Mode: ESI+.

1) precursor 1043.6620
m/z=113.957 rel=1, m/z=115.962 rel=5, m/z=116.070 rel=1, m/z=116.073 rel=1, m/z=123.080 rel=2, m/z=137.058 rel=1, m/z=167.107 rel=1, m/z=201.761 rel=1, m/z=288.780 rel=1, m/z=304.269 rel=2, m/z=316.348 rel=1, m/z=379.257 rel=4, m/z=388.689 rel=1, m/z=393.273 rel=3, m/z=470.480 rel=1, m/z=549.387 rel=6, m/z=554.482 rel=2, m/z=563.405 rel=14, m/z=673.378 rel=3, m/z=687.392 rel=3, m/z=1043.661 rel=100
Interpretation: Ion formula probably C52H96N2NaO17+. Another ion of the same compound would help confirm this. RT = 8.4 min

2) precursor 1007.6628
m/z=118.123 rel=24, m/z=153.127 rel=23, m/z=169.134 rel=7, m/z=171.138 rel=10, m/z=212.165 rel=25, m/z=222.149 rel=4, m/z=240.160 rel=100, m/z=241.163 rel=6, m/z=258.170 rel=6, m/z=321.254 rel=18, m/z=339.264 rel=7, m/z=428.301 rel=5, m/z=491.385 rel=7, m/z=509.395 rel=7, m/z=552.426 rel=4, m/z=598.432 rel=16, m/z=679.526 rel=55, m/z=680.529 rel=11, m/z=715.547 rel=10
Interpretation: Tentatively CCCCCCCC(CC(=O)NC(CO)C(=O)NC(CO)CC(C)C)OC(=O)CC(CCCCCCC)OC(=O)CC(CCCCCCC)OC1OC(C)C(O)C(OC2OC(C)C(O)C(O)C2O)C1O or a related isomer (C51H94N2O17, [M+H]+). Likely class: Fatty Acyls. Estimated probability 0.52. RT = 8.4 min.
Ranked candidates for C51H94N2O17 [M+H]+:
- CCCCCCCC(CC(=O)NC(CO)C(=O)NC(CO)CC(C)C)OC(=O)CC(CCCCCCC)OC(=O)CC(CCCCCCC)OC1OC(C)C(O)C(OC2OC(C)C(O)C(O)C2O)C1O, p=19%
- none of these, p=81%
Assigned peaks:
- m/z 118.123 C6H16NO+
- m/z 153.127 C10H17O+
- m/z 169.134 C9H17N2O+
- m/z 171.138 C10H19O2+
- m/z 212.165 C12H22NO2+
- m/z 240.160 C13H22NO3+
- m/z 258.170 C13H24NO4+
- m/z 321.254 C19H33N2O2+
- m/z 339.264 C19H35N2O3+
- m/z 428.301 C23H42NO6+
- m/z 491.385 C29H51N2O4+
- m/z 509.395 C29H53N2O5+
- m/z 598.432 C33H60NO8+
- m/z 679.526 C39H71N2O7+
- m/z 715.547 C39H75N2O9+

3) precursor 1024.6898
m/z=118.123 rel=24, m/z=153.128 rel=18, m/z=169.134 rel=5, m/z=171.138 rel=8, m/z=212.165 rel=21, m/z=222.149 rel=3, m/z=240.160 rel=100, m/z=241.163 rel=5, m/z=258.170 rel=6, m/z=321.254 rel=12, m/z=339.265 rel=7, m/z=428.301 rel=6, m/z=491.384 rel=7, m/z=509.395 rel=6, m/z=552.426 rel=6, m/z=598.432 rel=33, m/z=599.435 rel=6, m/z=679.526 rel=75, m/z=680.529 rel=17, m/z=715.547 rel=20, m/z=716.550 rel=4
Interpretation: Tentatively CCCCCCCC(CC(=O)NC(CO)C(=O)NC(CO)CC(C)C)OC(=O)CC(CCCCCCC)OC(=O)CC(CCCCCCC)OC1OC(C)C(O)C(OC2OC(C)C(O)C(O)C2O)C1O or a related isomer (C51H94N2O17, [M+NH4]+). Estimated probability 0.51. RT = 8.3 min.
Ranked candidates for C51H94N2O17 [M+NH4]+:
- CCCCCCCC(CC(=O)NC(CO)C(=O)NC(CO)CC(C)C)OC(=O)CC(CCCCCCC)OC(=O)CC(CCCCCCC)OC1OC(C)C(O)C(OC2OC(C)C(O)C(O)C2O)C1O, p=10%
- none of these, p=90%
Assigned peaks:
- m/z 118.123 C6H16NO+
- m/z 153.128 C10H17O+
- m/z 169.134 C9H17N2O+
- m/z 171.138 C10H19O2+
- m/z 212.165 C12H22NO2+
- m/z 240.160 C13H22NO3+
- m/z 258.170 C13H24NO4+
- m/z 321.254 C19H33N2O2+
- m/z 339.265 C19H35N2O3+
- m/z 428.301 C23H42NO6+
- m/z 491.384 C29H51N2O4+
- m/z 509.395 C29H53N2O5+
- m/z 598.432 C33H60NO8+
- m/z 679.526 C39H71N2O7+
- m/z 715.547 C39H75N2O9+

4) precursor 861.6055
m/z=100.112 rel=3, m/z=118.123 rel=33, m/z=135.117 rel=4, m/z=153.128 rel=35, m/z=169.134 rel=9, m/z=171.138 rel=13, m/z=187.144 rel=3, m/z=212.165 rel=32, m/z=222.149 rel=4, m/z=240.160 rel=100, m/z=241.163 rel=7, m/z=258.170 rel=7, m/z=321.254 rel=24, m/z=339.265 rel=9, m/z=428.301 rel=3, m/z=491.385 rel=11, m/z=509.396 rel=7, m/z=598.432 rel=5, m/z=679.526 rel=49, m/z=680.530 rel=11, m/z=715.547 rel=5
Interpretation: Tentatively CCCCCCCC(CC(=O)NC(CO)C(=O)NC(CO)CC(C)C)OC(=O)CC(CCCCCCC)OC(=O)CC(CCCCCCC)OC1OC(C)C(O)C(O)C1O or a related isomer (C45H84N2O13, [M+H]+). Estimated probability 0.51. RT = 8.5 min.
Ranked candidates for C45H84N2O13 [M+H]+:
- CCCCCCCC(CC(=O)NC(CO)C(=O)NC(CO)CC(C)C)OC(=O)CC(CCCCCCC)OC(=O)CC(CCCCCCC)OC1OC(C)C(O)C(O)C1O, p=11%
- none of these, p=89%
Assigned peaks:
- m/z 118.123 C6H16NO+
- m/z 135.117 C10H15+
- m/z 153.128 C10H17O+
- m/z 169.134 C9H17N2O+
- m/z 171.138 C10H19O2+
- m/z 212.165 C12H22NO2+
- m/z 240.160 C13H22NO3+
- m/z 258.170 C13H24NO4+
- m/z 321.254 C19H33N2O2+
- m/z 339.265 C19H35N2O3+
- m/z 491.385 C29H51N2O4+
- m/z 509.396 C29H53N2O5+
- m/z 598.432 C33H60NO8+
- m/z 679.526 C39H71N2O7+
- m/z 715.547 C39H75N2O9+

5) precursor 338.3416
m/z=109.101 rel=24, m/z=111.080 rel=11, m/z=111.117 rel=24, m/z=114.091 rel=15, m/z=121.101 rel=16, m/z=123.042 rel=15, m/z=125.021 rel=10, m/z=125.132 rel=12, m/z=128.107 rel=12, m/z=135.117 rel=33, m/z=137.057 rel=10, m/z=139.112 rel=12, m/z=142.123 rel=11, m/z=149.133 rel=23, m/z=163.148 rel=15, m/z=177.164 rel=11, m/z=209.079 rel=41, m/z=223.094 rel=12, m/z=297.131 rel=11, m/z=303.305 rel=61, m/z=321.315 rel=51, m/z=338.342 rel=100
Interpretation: A weak lead: FA 22:1 amide, C22H43NO, [M+H]+. Estimated probability 0.58. RT = 9.1 min.
Assigned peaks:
- m/z 109.101 C8H13+
- m/z 111.080 C7H11O+
- m/z 111.117 C8H15+
- m/z 114.091 C6H12NO+
- m/z 121.101 C9H13+
- m/z 125.132 C9H17+
- m/z 128.107 C7H14NO+
- m/z 135.117 C10H15+
- m/z 139.112 C9H15O+
- m/z 142.123 C8H16NO+
- m/z 149.133 C11H17+
- m/z 163.148 C12H19+
- m/z 177.164 C13H21+
- m/z 303.305 C22H39+ loss of H2O + NH3
- m/z 321.315 C22H41O+ loss of NH3
- m/z 338.342 C22H44NO+ (precursor)

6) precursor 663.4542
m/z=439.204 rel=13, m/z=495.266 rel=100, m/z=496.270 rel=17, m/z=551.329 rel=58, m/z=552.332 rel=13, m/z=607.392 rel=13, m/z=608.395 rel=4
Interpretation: [M+H]+ of C42H63O4P, probably Tris(2,4-di-tert-butylphenyl)phosphate, CC(C)(C)c1ccc(OP(=O)(Oc2ccc(C(C)(C)C)cc2C(C)(C)C)Oc2ccc(C(C)(C)C)cc2C(C)(C)C)c(C(C)(C)C)c1. Likely class: Organic phosphoric acids and derivatives. Estimated probability 0.84. RT = 8.6 min.
Ranked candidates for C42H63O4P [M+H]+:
- Tris(2,4-di-tert-butylphenyl)phosphate, CC(C)(C)c1ccc(OP(=O)(Oc2ccc(C(C)(C)C)cc2C(C)(C)C)Oc2ccc(C(C)(C)C)cc2C(C)(C)C)c(C(C)(C)C)c1, p=84%
- none of these, p=16%
Assigned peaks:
- m/z 439.204 C26H32O4P+
- m/z 495.266 C30H40O4P+
- m/z 551.329 C34H48O4P+
- m/z 607.392 C38H56O4P+ loss of C4H8

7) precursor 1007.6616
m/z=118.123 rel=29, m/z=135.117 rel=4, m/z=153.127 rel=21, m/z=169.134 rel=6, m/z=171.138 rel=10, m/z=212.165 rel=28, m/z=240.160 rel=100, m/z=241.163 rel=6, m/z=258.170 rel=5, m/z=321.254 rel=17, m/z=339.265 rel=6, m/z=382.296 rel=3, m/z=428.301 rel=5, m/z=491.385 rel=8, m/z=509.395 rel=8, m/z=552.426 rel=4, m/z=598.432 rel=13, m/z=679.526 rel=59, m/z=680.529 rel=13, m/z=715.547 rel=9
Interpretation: Tentatively CCCCCCCC(CC(=O)NC(CO)C(=O)NC(CO)CC(C)C)OC(=O)CC(CCCCCCC)OC(=O)CC(CCCCCCC)OC1OC(C)C(O)C(OC2OC(C)C(O)C(O)C2O)C1O or a related isomer (C51H94N2O17, [M+H]+). Likely class: Fatty Acyls. Estimated probability 0.52. RT = 8.6 min.
Ranked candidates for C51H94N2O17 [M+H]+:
- CCCCCCCC(CC(=O)NC(CO)C(=O)NC(CO)CC(C)C)OC(=O)CC(CCCCCCC)OC(=O)CC(CCCCCCC)OC1OC(C)C(O)C(OC2OC(C)C(O)C(O)C2O)C1O, p=19%
- none of these, p=81%
Assigned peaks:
- m/z 118.123 C6H16NO+
- m/z 153.127 C10H17O+
- m/z 169.134 C9H17N2O+
- m/z 171.138 C10H19O2+
- m/z 212.165 C12H22NO2+
- m/z 240.160 C13H22NO3+
- m/z 258.170 C13H24NO4+
- m/z 321.254 C19H33N2O2+
- m/z 339.265 C19H35N2O3+
- m/z 428.301 C23H42NO6+
- m/z 491.385 C29H51N2O4+
- m/z 509.395 C29H53N2O5+
- m/z 598.432 C33H60NO8+
- m/z 679.526 C39H71N2O7+
- m/z 715.547 C39H75N2O9+

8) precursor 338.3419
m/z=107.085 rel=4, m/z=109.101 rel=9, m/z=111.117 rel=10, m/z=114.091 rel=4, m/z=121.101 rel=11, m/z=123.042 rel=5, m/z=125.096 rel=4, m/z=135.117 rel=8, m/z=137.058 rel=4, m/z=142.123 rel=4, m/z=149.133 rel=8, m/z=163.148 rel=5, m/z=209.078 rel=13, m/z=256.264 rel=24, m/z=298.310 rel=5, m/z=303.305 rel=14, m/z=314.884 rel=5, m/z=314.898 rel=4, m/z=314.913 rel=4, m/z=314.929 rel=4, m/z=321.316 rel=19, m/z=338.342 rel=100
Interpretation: Likely formula C22H43NO ([M+H]+, ion C22H44NO+). Estimated probability 0.90. RT = 8.8 min.
Assigned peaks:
- m/z 107.085 C8H11+
- m/z 109.101 C8H13+
- m/z 111.117 C8H15+
- m/z 114.091 C6H12NO+
- m/z 121.101 C9H13+
- m/z 125.096 C8H13O+
- m/z 135.117 C10H15+
- m/z 142.123 C8H16NO+
- m/z 149.133 C11H17+
- m/z 163.148 C12H19+
- m/z 256.264 C16H34NO+ loss of C6H10
- m/z 298.310 C19H40NO+ loss of C3H4
- m/z 303.305 C22H39+ loss of H2O + NH3
- m/z 321.316 C22H41O+ loss of NH3
- m/z 338.342 C22H44NO+ (precursor)

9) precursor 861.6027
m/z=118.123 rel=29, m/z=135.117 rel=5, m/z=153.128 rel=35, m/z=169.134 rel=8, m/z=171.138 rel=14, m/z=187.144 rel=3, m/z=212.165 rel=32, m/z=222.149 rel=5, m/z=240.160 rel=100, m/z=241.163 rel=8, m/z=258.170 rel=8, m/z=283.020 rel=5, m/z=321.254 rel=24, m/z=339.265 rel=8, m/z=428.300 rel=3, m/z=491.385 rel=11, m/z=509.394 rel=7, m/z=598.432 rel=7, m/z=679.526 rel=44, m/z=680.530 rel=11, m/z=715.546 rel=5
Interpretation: Tentatively CCCCCCCC(CC(=O)NC(CO)C(=O)NC(CO)CC(C)C)OC(=O)CC(CCCCCCC)OC(=O)CC(CCCCCCC)OC1OC(C)C(O)C(O)C1O or a related isomer (C45H84N2O13, [M+H]+). Estimated probability 0.51. RT = 8.3 min.
Ranked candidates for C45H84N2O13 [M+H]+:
- CCCCCCCC(CC(=O)NC(CO)C(=O)NC(CO)CC(C)C)OC(=O)CC(CCCCCCC)OC(=O)CC(CCCCCCC)OC1OC(C)C(O)C(O)C1O, p=11%
- none of these, p=89%
Assigned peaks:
- m/z 118.123 C6H16NO+
- m/z 135.117 C10H15+
- m/z 153.128 C10H17O+
- m/z 169.134 C9H17N2O+
- m/z 171.138 C10H19O2+
- m/z 212.165 C12H22NO2+
- m/z 222.149 C13H20NO2+
- m/z 240.160 C13H22NO3+
- m/z 258.170 C13H24NO4+
- m/z 283.020 C10H7N2O8+
- m/z 321.254 C19H33N2O2+
- m/z 339.265 C19H35N2O3+
- m/z 491.385 C29H51N2O4+
- m/z 509.394 C29H53N2O5+
- m/z 598.432 C33H60NO8+
- m/z 679.526 C39H71N2O7+
- m/z 715.546 C39H75N2O9+

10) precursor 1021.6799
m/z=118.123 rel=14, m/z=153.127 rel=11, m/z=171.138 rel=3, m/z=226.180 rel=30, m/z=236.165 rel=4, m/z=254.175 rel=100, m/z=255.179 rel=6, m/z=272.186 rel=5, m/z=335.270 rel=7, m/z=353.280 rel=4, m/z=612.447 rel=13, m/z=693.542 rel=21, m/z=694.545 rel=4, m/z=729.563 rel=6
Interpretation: Ion formula probably C52H97N2O17+. A better scan would help confirm this. Estimated probability 0.74. RT = 8.3 min.
Assigned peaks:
- m/z 118.123 C6H16NO+
- m/z 153.127 C10H17O+
- m/z 226.180 C13H24NO2+
- m/z 254.175 C14H24NO3+
- m/z 272.186 C14H26NO4+
- m/z 335.270 C20H35N2O2+
- m/z 612.447 C34H62NO8+
- m/z 693.542 C40H73N2O7+
- m/z 729.563 C40H77N2O9+

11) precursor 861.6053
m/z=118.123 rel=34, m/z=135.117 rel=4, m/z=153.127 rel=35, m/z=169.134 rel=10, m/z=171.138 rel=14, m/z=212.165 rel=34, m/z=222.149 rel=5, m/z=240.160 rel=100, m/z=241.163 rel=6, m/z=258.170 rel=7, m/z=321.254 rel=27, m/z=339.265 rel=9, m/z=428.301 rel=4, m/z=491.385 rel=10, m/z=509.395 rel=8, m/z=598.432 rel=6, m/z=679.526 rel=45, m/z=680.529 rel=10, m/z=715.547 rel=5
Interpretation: Tentatively CCCCCCCC(CC(=O)NC(CO)C(=O)NC(CO)CC(C)C)OC(=O)CC(CCCCCCC)OC(=O)CC(CCCCCCC)OC1OC(C)C(O)C(O)C1O or a related isomer (C45H84N2O13, [M+H]+). Estimated probability 0.51. RT = 8.3 min.
Ranked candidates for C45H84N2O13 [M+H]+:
- CCCCCCCC(CC(=O)NC(CO)C(=O)NC(CO)CC(C)C)OC(=O)CC(CCCCCCC)OC(=O)CC(CCCCCCC)OC1OC(C)C(O)C(O)C1O, p=11%
- none of these, p=89%
Assigned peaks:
- m/z 118.123 C6H16NO+
- m/z 135.117 C10H15+
- m/z 153.127 C10H17O+
- m/z 169.134 C9H17N2O+
- m/z 171.138 C10H19O2+
- m/z 212.165 C12H22NO2+
- m/z 222.149 C13H20NO2+
- m/z 240.160 C13H22NO3+
- m/z 258.170 C13H24NO4+
- m/z 321.254 C19H33N2O2+
- m/z 339.265 C19H35N2O3+
- m/z 428.301 C23H42NO6+
- m/z 491.385 C29H51N2O4+
- m/z 509.395 C29H53N2O5+
- m/z 598.432 C33H60NO8+
- m/z 679.526 C39H71N2O7+
- m/z 715.547 C39H75N2O9+

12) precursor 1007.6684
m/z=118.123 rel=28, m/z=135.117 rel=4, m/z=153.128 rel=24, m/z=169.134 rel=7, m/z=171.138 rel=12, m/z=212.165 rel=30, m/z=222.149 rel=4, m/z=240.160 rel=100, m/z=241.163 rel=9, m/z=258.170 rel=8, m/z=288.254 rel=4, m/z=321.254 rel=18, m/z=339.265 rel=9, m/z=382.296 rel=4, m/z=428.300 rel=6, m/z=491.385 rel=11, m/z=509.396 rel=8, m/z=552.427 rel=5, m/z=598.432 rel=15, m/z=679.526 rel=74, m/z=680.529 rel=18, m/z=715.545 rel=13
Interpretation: Tentatively CCCCCCCC(CC(=O)NC(CO)C(=O)NC(CO)CC(C)C)OC(=O)CC(CCCCCCC)OC(=O)CC(CCCCCCC)OC1OC(C)C(O)C(OC2OC(C)C(O)C(O)C2O)C1O or a related isomer (C51H94N2O17, [M+H]+). Likely class: Fatty Acyls. Estimated probability 0.52. RT = 8.5 min.
Ranked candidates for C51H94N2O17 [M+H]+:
- CCCCCCCC(CC(=O)NC(CO)C(=O)NC(CO)CC(C)C)OC(=O)CC(CCCCCCC)OC(=O)CC(CCCCCCC)OC1OC(C)C(O)C(OC2OC(C)C(O)C(O)C2O)C1O, p=19%
- none of these, p=81%
Assigned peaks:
- m/z 118.123 C6H16NO+
- m/z 135.117 C10H15+
- m/z 153.128 C10H17O+
- m/z 169.134 C9H17N2O+
- m/z 171.138 C10H19O2+
- m/z 212.165 C12H22NO2+
- m/z 222.149 C13H20NO2+
- m/z 240.160 C13H22NO3+
- m/z 258.170 C13H24NO4+
- m/z 288.254 C16H34NO3+
- m/z 321.254 C19H33N2O2+
- m/z 339.265 C19H35N2O3+
- m/z 382.296 C22H40NO4+
- m/z 428.300 C23H42NO6+
- m/z 491.385 C29H51N2O4+
- m/z 509.396 C29H53N2O5+
- m/z 598.432 C33H60NO8+
- m/z 679.526 C39H71N2O7+
- m/z 715.545 C39H75N2O9+

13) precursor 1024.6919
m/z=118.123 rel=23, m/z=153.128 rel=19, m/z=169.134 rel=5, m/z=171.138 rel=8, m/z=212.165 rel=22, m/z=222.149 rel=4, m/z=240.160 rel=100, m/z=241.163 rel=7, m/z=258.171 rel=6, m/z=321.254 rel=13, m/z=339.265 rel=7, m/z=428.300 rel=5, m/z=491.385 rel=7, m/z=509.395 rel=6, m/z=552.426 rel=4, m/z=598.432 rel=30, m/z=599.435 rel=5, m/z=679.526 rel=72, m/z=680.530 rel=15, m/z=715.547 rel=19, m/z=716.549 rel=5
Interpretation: Tentatively CCCCCCCC(CC(=O)NC(CO)C(=O)NC(CO)CC(C)C)OC(=O)CC(CCCCCCC)OC(=O)CC(CCCCCCC)OC1OC(C)C(O)C(OC2OC(C)C(O)C(O)C2O)C1O or a related isomer (C51H94N2O17, [M+NH4]+). Estimated probability 0.51. RT = 8.4 min.
Ranked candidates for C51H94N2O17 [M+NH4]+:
- CCCCCCCC(CC(=O)NC(CO)C(=O)NC(CO)CC(C)C)OC(=O)CC(CCCCCCC)OC(=O)CC(CCCCCCC)OC1OC(C)C(O)C(OC2OC(C)C(O)C(O)C2O)C1O, p=10%
- none of these, p=90%
Assigned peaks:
- m/z 118.123 C6H16NO+
- m/z 153.128 C10H17O+
- m/z 169.134 C9H17N2O+
- m/z 171.138 C10H19O2+
- m/z 212.165 C12H22NO2+
- m/z 240.160 C13H22NO3+
- m/z 258.171 C13H24NO4+
- m/z 321.254 C19H33N2O2+
- m/z 339.265 C19H35N2O3+
- m/z 428.300 C23H42NO6+
- m/z 491.385 C29H51N2O4+
- m/z 509.395 C29H53N2O5+
- m/z 598.432 C33H60NO8+
- m/z 679.526 C39H71N2O7+
- m/z 715.547 C39H75N2O9+

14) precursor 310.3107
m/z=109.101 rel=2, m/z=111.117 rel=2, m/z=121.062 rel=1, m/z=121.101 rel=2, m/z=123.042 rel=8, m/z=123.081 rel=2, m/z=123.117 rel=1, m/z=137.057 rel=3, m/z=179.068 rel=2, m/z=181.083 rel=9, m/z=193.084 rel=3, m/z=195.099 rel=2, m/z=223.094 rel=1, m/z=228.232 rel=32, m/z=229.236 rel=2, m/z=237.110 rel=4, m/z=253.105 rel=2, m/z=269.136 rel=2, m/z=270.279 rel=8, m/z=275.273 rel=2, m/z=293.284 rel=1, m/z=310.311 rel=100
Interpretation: Ion formula probably C20H40NO+. Estimated probability 0.63. RT = 8.5 min.
Assigned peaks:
- m/z 109.101 C8H13+
- m/z 111.117 C8H15+
- m/z 121.101 C9H13+
- m/z 123.081 C8H11O+
- m/z 228.232 C14H30NO+ loss of C6H10
- m/z 270.279 C17H36NO+ loss of C3H4
- m/z 275.273 C20H35+ loss of H2O + NH3
- m/z 310.311 C20H40NO+ (precursor)

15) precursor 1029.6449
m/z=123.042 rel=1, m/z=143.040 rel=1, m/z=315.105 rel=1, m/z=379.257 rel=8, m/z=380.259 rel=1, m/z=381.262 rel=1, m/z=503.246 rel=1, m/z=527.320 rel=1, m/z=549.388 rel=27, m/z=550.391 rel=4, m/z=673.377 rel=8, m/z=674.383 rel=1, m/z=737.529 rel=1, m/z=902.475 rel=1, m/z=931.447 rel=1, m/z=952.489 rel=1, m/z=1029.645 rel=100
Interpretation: Ion formula probably C51H94N2NaO17+. RT = 8.5 min

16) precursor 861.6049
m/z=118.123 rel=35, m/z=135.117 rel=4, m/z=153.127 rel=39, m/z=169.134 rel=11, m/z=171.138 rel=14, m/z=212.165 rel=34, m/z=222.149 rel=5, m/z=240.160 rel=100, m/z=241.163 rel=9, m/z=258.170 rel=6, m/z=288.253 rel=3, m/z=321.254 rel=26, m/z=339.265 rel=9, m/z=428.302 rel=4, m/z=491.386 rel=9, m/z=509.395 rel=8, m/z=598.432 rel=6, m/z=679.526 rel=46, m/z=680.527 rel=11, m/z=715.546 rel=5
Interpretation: Tentatively CCCCCCCC(CC(=O)NC(CO)C(=O)NC(CO)CC(C)C)OC(=O)CC(CCCCCCC)OC(=O)CC(CCCCCCC)OC1OC(C)C(O)C(O)C1O or a related isomer (C45H84N2O13, [M+H]+). Estimated probability 0.51. RT = 8.6 min.
Ranked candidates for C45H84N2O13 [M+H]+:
- CCCCCCCC(CC(=O)NC(CO)C(=O)NC(CO)CC(C)C)OC(=O)CC(CCCCCCC)OC(=O)CC(CCCCCCC)OC1OC(C)C(O)C(O)C1O, p=11%
- none of these, p=89%
Assigned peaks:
- m/z 118.123 C6H16NO+
- m/z 135.117 C10H15+
- m/z 153.127 C10H17O+
- m/z 169.134 C9H17N2O+
- m/z 171.138 C10H19O2+
- m/z 212.165 C12H22NO2+
- m/z 222.149 C13H20NO2+
- m/z 240.160 C13H22NO3+
- m/z 258.170 C13H24NO4+
- m/z 321.254 C19H33N2O2+
- m/z 339.265 C19H35N2O3+
- m/z 428.302 C23H42NO6+
- m/z 491.386 C29H51N2O4+
- m/z 509.395 C29H53N2O5+
- m/z 598.432 C33H60NO8+
- m/z 679.526 C39H71N2O7+
- m/z 715.546 C39H75N2O9+

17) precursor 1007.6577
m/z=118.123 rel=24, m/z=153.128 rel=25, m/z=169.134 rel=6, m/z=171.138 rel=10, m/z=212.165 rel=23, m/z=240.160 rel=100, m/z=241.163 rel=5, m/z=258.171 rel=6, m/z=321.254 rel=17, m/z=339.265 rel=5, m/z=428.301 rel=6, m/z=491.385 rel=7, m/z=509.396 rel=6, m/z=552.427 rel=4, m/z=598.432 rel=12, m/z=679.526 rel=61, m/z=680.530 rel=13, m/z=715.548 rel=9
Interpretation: Tentatively CCCCCCCC(CC(=O)NC(CO)C(=O)NC(CO)CC(C)C)OC(=O)CC(CCCCCCC)OC(=O)CC(CCCCCCC)OC1OC(C)C(O)C(OC2OC(C)C(O)C(O)C2O)C1O or a related isomer (C51H94N2O17, [M+H]+). Likely class: Fatty Acyls. Estimated probability 0.52. RT = 8.5 min.
Ranked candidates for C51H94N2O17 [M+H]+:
- CCCCCCCC(CC(=O)NC(CO)C(=O)NC(CO)CC(C)C)OC(=O)CC(CCCCCCC)OC(=O)CC(CCCCCCC)OC1OC(C)C(O)C(OC2OC(C)C(O)C(O)C2O)C1O, p=19%
- none of these, p=81%
Assigned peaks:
- m/z 118.123 C6H16NO+
- m/z 153.128 C10H17O+
- m/z 169.134 C9H17N2O+
- m/z 171.138 C10H19O2+
- m/z 212.165 C12H22NO2+
- m/z 240.160 C13H22NO3+
- m/z 258.171 C13H24NO4+
- m/z 321.254 C19H33N2O2+
- m/z 339.265 C19H35N2O3+
- m/z 428.301 C23H42NO6+
- m/z 491.385 C29H51N2O4+
- m/z 509.396 C29H53N2O5+
- m/z 598.432 C33H60NO8+
- m/z 679.526 C39H71N2O7+
- m/z 715.548 C39H75N2O9+

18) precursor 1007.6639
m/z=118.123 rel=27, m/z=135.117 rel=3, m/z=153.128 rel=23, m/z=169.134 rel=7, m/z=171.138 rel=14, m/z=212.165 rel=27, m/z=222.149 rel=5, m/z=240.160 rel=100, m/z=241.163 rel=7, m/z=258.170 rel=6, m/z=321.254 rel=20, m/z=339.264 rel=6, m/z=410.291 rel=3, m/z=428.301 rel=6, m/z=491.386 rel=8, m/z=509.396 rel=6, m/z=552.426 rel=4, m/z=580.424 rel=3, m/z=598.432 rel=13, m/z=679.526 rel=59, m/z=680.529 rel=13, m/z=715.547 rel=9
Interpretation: Tentatively CCCCCCCC(CC(=O)NC(CO)C(=O)NC(CO)CC(C)C)OC(=O)CC(CCCCCCC)OC(=O)CC(CCCCCCC)OC1OC(C)C(O)C(OC2OC(C)C(O)C(O)C2O)C1O or a related isomer (C51H94N2O17, [M+H]+). Likely class: Fatty Acyls. Estimated probability 0.52. RT = 8.6 min.
Ranked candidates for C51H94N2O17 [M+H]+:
- CCCCCCCC(CC(=O)NC(CO)C(=O)NC(CO)CC(C)C)OC(=O)CC(CCCCCCC)OC(=O)CC(CCCCCCC)OC1OC(C)C(O)C(OC2OC(C)C(O)C(O)C2O)C1O, p=19%
- none of these, p=81%
Assigned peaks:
- m/z 118.123 C6H16NO+
- m/z 153.128 C10H17O+
- m/z 169.134 C9H17N2O+
- m/z 171.138 C10H19O2+
- m/z 212.165 C12H22NO2+
- m/z 222.149 C13H20NO2+
- m/z 240.160 C13H22NO3+
- m/z 258.170 C13H24NO4+
- m/z 321.254 C19H33N2O2+
- m/z 339.264 C19H35N2O3+
- m/z 428.301 C23H42NO6+
- m/z 491.386 C29H51N2O4+
- m/z 509.396 C29H53N2O5+
- m/z 598.432 C33H60NO8+
- m/z 679.526 C39H71N2O7+
- m/z 715.547 C39H75N2O9+

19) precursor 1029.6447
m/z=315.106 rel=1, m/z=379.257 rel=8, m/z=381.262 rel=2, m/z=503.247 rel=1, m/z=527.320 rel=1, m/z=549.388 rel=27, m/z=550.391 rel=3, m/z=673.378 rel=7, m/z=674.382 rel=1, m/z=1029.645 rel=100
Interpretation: Ion formula probably C51H94N2NaO17+. RT = 8.4 min

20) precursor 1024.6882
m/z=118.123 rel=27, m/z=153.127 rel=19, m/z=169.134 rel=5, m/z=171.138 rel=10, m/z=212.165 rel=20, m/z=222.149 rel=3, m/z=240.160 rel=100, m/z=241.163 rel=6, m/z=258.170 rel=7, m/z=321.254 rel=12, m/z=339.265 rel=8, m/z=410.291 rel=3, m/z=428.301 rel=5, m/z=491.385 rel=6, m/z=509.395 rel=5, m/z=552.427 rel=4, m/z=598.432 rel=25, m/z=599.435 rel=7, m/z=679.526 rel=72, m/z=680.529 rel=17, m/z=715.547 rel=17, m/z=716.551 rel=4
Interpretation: Tentatively CCCCCCCC(CC(=O)NC(CO)C(=O)NC(CO)CC(C)C)OC(=O)CC(CCCCCCC)OC(=O)CC(CCCCCCC)OC1OC(C)C(O)C(OC2OC(C)C(O)C(O)C2O)C1O or a related isomer (C51H94N2O17, [M+NH4]+). Estimated probability 0.51. RT = 8.4 min.
Ranked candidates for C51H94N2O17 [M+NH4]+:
- CCCCCCCC(CC(=O)NC(CO)C(=O)NC(CO)CC(C)C)OC(=O)CC(CCCCCCC)OC(=O)CC(CCCCCCC)OC1OC(C)C(O)C(OC2OC(C)C(O)C(O)C2O)C1O, p=10%
- none of these, p=90%
Assigned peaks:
- m/z 118.123 C6H16NO+
- m/z 153.127 C10H17O+
- m/z 169.134 C9H17N2O+
- m/z 171.138 C10H19O2+
- m/z 212.165 C12H22NO2+
- m/z 240.160 C13H22NO3+
- m/z 258.170 C13H24NO4+
- m/z 321.254 C19H33N2O2+
- m/z 339.265 C19H35N2O3+
- m/z 428.301 C23H42NO6+
- m/z 491.385 C29H51N2O4+
- m/z 509.395 C29H53N2O5+
- m/z 598.432 C33H60NO8+
- m/z 679.526 C39H71N2O7+
- m/z 715.547 C39H75N2O9+

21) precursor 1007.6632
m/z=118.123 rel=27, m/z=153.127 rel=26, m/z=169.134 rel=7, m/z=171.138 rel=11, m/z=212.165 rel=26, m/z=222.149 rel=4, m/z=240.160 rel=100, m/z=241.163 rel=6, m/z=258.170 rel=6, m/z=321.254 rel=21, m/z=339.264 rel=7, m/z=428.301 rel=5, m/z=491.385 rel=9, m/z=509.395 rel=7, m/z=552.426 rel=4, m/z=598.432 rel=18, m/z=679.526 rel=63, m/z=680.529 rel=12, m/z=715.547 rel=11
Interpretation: Tentatively CCCCCCCC(CC(=O)NC(CO)C(=O)NC(CO)CC(C)C)OC(=O)CC(CCCCCCC)OC(=O)CC(CCCCCCC)OC1OC(C)C(O)C(OC2OC(C)C(O)C(O)C2O)C1O or a related isomer (C51H94N2O17, [M+H]+). Likely class: Fatty Acyls. Estimated probability 0.52. RT = 8.5 min.
Ranked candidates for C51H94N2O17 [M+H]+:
- CCCCCCCC(CC(=O)NC(CO)C(=O)NC(CO)CC(C)C)OC(=O)CC(CCCCCCC)OC(=O)CC(CCCCCCC)OC1OC(C)C(O)C(OC2OC(C)C(O)C(O)C2O)C1O, p=19%
- none of these, p=81%
Assigned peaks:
- m/z 118.123 C6H16NO+
- m/z 153.127 C10H17O+
- m/z 169.134 C9H17N2O+
- m/z 171.138 C10H19O2+
- m/z 212.165 C12H22NO2+
- m/z 222.149 C13H20NO2+
- m/z 240.160 C13H22NO3+
- m/z 258.170 C13H24NO4+
- m/z 321.254 C19H33N2O2+
- m/z 339.264 C19H35N2O3+
- m/z 428.301 C23H42NO6+
- m/z 491.385 C29H51N2O4+
- m/z 509.395 C29H53N2O5+
- m/z 598.432 C33H60NO8+
- m/z 679.526 C39H71N2O7+
- m/z 715.547 C39H75N2O9+

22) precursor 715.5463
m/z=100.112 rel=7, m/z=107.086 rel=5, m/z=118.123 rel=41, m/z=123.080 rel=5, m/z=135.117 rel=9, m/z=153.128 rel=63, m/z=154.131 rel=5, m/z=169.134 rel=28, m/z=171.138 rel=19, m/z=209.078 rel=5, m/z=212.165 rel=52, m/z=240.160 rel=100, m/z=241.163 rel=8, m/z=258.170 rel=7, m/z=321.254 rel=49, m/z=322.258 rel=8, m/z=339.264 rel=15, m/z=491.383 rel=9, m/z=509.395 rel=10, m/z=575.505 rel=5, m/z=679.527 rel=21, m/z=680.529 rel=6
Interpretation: Likely formula C39H74N2O9 ([M+H]+, ion C39H75N2O9+). Estimated probability 0.90. RT = 8.4 min.
Assigned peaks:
- m/z 100.112 C6H14N+
- m/z 107.086 C8H11+
- m/z 118.123 C6H16NO+
- m/z 123.080 C8H11O+
- m/z 135.117 C10H15+
- m/z 153.128 C10H17O+
- m/z 169.134 C9H17N2O+
- m/z 171.138 C10H19O2+
- m/z 212.165 C12H22NO2+
- m/z 240.160 C13H22NO3+
- m/z 258.170 C13H24NO4+
- m/z 321.254 C19H33N2O2+
- m/z 339.264 C19H35N2O3+
- m/z 509.395 C29H53N2O5+
- m/z 575.505 C37H67O4+
- m/z 679.527 C39H71N2O7+ loss of 2 H2O

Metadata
Species: Variovorax sp. OV084
MS platform: Q Exactive
Run details: strain: Variovorax sp. OV084; extract: methanol-water (1:1); method: C18 reverse phase, positive mode, Q Exactive; material: culture supernatant; medium: R2A
Dataset: Populus trees 153 microbial isolates
Tags: Populus tree, Plant-microbiome
Accession: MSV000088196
